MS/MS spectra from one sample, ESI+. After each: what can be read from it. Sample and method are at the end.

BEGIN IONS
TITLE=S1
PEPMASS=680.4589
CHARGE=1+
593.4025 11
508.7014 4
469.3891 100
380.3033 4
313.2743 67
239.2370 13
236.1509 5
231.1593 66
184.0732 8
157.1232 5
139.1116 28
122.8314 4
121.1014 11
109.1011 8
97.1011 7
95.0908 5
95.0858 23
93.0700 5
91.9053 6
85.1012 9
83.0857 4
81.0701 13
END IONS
Tentative formulas, best first: C34H66NO12+, score 0.52. Top candidate: [M+NH4]+ of C34H62O12. Assuming C34H66NO12+: fragments: 469.3891 C28H53O5+, 313.2743 C19H37O3+, 239.2370 C16H31O+, 231.1593 C12H23O4+, 157.1232 C9H17O2+, 139.1116 C9H15O+, 121.1014 C9H13+, 109.1011 C8H13+, 97.1011 C7H13+, 95.0858 C7H11+, 93.0700 C7H9+, 85.1012 C6H13+, 81.0701 C6H9+. Elutes at 10.0 min.

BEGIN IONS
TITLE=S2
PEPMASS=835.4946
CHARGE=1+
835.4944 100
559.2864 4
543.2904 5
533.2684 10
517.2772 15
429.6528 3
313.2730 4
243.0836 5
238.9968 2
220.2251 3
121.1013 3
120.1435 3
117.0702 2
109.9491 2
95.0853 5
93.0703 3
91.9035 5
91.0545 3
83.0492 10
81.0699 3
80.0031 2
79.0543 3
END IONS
By mass alone: 121.1013 C9H13+, 117.0702 C9H9+, 95.0853 C7H11+, 93.0703 C7H9+, 91.0545 C7H7+, 83.0492 C5H7O+, 81.0699 C6H9+, 79.0543 C6H7+. Elutes at 10.3 min.

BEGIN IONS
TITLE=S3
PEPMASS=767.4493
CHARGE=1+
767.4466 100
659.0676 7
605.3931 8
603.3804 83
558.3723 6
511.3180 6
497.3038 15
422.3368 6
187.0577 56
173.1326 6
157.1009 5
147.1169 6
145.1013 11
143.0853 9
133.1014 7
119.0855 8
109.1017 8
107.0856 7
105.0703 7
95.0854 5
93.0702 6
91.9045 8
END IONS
C46H64NaO8+; most likely C46H64O8 as [M+Na]+. No structure assigned. Class: Prenol lipids. Elutes at 10.1 min.
Peak formulas, by exact mass: 767.4466 C46H64NaO8+ (precursor); 603.3804 C40H52NaO3+; 511.3180 C33H44NaO3+; 187.0577 C6H12NaO5+; 173.1326 C13H17+; 157.1009 C12H13+; 147.1169 C11H15+; 145.1013 C11H13+; 143.0853 C11H11+; 133.1014 C10H13+; 119.0855 C9H11+; 109.1017 C8H13+; 107.0856 C8H11+; 105.0703 C8H9+; 95.0854 C7H11+; 93.0702 C7H9+

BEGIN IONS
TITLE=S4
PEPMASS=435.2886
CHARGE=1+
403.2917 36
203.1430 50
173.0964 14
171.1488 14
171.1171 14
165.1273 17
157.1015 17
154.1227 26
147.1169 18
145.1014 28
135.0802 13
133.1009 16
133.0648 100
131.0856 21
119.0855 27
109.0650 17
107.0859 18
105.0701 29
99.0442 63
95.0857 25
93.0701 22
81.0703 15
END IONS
Best ion formula, uncertain: C29H39O3+. Elutes at 10.0 min.
Peak formulas, by exact mass: 203.1430 C14H19O+; 173.0964 C12H13O+; 171.1171 C13H15+; 165.1273 C11H17O+; 157.1015 C12H13+; 147.1169 C11H15+; 145.1014 C11H13+; 135.0802 C9H11O+; 133.1009 C10H13+; 133.0648 C9H9O+; 131.0856 C10H11+; 119.0855 C9H11+; 109.0650 C7H9O+; 107.0859 C8H11+; 105.0701 C8H9+; 99.0442 C5H7O2+; 95.0857 C7H11+; 93.0701 C7H9+; 81.0703 C6H9+

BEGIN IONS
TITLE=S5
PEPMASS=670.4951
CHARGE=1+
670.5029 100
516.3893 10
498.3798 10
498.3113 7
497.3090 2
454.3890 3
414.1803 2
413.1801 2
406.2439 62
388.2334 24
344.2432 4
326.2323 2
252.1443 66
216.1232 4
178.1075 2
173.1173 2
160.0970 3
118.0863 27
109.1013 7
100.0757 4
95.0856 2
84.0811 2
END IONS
By mass alone: 118.0863 C5H12NO2+, 109.1013 C8H13+, 100.0757 C5H10NO+. Elutes at 10.2 min.

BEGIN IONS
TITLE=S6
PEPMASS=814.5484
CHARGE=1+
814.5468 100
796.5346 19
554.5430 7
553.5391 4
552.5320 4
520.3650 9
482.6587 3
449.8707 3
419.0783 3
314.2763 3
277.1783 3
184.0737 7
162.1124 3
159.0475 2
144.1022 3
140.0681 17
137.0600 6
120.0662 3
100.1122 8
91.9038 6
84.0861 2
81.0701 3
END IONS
By mass alone: 144.1022 C7H14NO2+, 120.0662 C4H10NO3+, 100.1122 C6H14N+, 81.0701 C6H9+. Elutes at 10.1 min.

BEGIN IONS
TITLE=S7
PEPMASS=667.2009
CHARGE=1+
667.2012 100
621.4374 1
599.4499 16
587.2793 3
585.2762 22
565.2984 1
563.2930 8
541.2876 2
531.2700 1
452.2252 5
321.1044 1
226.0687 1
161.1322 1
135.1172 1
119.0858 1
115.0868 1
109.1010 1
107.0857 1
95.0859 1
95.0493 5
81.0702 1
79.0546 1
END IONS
Best ion formula, uncertain: C32H36NaO14+. Elutes at 10.0 min.

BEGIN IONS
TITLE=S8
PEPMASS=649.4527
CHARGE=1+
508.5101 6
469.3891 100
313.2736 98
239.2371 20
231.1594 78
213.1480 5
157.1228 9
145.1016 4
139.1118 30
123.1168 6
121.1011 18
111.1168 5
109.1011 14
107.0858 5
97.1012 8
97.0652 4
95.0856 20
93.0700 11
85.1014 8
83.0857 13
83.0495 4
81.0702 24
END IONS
Losses from the precursor: C6H12O6 to 469.3891. Tentative formulas, best first: C34H65O11+, score 0.66. Top candidate: [M+H]+ of C34H64O11. Assuming C34H65O11+: fragment formulas: 469.3891 C28H53O5+, 313.2736 C19H37O3+, 239.2371 C16H31O+, 231.1594 C12H23O4+, 213.1480 C12H21O3+, 157.1228 C9H17O2+, 145.1016 C11H13+, 139.1118 C9H15O+, 123.1168 C9H15+, 121.1011 C9H13+, 111.1168 C8H15+, 109.1011 C8H13+, 107.0858 C8H11+, 97.1012 C7H13+, 97.0652 C6H9O+, 95.0856 C7H11+, 93.0700 C7H9+, 85.1014 C6H13+, 83.0857 C6H11+, 83.0495 C5H7O+, 81.0702 C6H9+. Elutes at 10.1 min.

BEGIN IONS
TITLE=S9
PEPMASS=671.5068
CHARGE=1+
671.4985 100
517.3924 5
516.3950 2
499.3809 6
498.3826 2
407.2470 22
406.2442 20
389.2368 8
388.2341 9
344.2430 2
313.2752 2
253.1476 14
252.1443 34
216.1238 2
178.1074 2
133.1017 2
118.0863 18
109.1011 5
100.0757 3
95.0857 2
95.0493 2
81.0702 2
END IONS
By mass alone: 133.1017 C10H13+, 118.0863 C5H12NO2+, 109.1011 C8H13+, 100.0757 C5H10NO+, 95.0857 C7H11+, 95.0493 C6H7O+. Elutes at 10.2 min.

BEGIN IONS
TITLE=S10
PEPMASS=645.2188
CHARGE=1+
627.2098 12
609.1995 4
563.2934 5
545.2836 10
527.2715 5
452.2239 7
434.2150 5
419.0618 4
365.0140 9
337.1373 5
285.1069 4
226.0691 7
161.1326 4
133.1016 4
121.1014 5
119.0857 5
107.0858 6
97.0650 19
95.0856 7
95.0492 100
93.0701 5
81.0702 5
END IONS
Losses from the precursor: H2O to 627.2098. By mass alone: 121.1014 C9H13+, 119.0857 C9H11+, 107.0858 C8H11+, 97.0650 C6H9O+, 95.0856 C7H11+, 95.0492 C6H7O+, 81.0702 C6H9+. Tentative formulas, best first: C33H33N4O10+, score 0.31. Elutes at 10.0 min.

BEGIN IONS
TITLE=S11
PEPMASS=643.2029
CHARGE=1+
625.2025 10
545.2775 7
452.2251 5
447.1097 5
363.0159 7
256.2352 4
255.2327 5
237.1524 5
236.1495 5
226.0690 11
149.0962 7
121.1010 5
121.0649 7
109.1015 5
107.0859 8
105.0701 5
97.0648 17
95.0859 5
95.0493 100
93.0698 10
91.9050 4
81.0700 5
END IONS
By mass alone: 149.0962 C10H13O+, 121.1010 C9H13+, 121.0649 C8H9O+, 109.1015 C8H13+, 107.0859 C8H11+, 97.0648 C6H9O+, 95.0859 C7H11+, 95.0493 C6H7O+, 93.0698 C7H9+. Elutes at 10.0 min.

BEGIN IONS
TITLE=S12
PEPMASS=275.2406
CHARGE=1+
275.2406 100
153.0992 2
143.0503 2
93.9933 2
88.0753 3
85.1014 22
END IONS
Best ion formula, uncertain: C16H35OS+. Elutes at 10.3 min.
Peak formulas, by exact mass: 275.2406 C16H35OS+ (precursor); 85.1014 C6H13+

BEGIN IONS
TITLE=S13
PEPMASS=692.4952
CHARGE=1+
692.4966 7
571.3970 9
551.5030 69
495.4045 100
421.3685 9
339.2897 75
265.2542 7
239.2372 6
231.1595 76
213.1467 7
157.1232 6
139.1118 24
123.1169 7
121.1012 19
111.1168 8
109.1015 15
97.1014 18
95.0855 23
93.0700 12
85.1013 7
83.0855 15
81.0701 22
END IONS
Tentative formulas, best first: C36H70NO11+, score 0.61. Top candidate: [M+NH4]+ of C36H66O11. Assuming C36H70NO11+: peaks explained: 551.5030 C35H67O4+, 495.4045 C30H55O5+, 421.3685 C27H49O3+, 339.2897 C21H39O3+, 239.2372 C16H31O+, 231.1595 C12H23O4+, 157.1232 C9H17O2+, 139.1118 C9H15O+, 123.1169 C9H15+, 121.1012 C9H13+, 111.1168 C8H15+, 109.1015 C8H13+, 97.1014 C7H13+, 95.0855 C7H11+, 93.0700 C7H9+, 85.1013 C6H13+, 83.0855 C6H11+, 81.0701 C6H9+. Elutes at 10.1 min.

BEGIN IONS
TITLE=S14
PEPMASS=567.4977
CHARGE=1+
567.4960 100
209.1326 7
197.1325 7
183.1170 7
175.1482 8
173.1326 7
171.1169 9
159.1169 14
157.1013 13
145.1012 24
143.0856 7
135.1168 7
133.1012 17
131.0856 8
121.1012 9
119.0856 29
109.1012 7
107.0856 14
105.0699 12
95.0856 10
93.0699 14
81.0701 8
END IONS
Best ion formula, uncertain: C35H67O5+. A better scan would help confirm this. Elutes at 10.2 min.
Peak formulas, by exact mass: 567.4960 C35H67O5+ (precursor); 209.1326 C16H17+; 197.1325 C15H17+; 183.1170 C14H15+; 175.1482 C13H19+; 173.1326 C13H17+; 171.1169 C13H15+; 159.1169 C12H15+; 157.1013 C12H13+; 145.1012 C11H13+; 143.0856 C11H11+; 135.1168 C10H15+; 133.1012 C10H13+; 131.0856 C10H11+; 121.1012 C9H13+; 119.0856 C9H11+; 109.1012 C8H13+; 107.0856 C8H11+; 105.0699 C8H9+; 95.0856 C7H11+; 93.0699 C7H9+; 81.0701 C6H9+

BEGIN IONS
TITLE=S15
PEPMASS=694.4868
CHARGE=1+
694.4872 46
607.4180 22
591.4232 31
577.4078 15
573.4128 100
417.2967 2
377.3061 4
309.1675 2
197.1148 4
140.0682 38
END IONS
Tentative formulas, best first: C37H69NNaO9+, score 0.22. Elutes at 10.0 min.

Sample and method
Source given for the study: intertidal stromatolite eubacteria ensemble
Mass spectrometer: Q Exactive
Preparation in this study: Stromatolite extracts and Combiflash C18 fractions analysed by LC-MS/MS on a Q Exactive.
Setting: intertidal pool
Material: stromatolite
Flag: 3
Study: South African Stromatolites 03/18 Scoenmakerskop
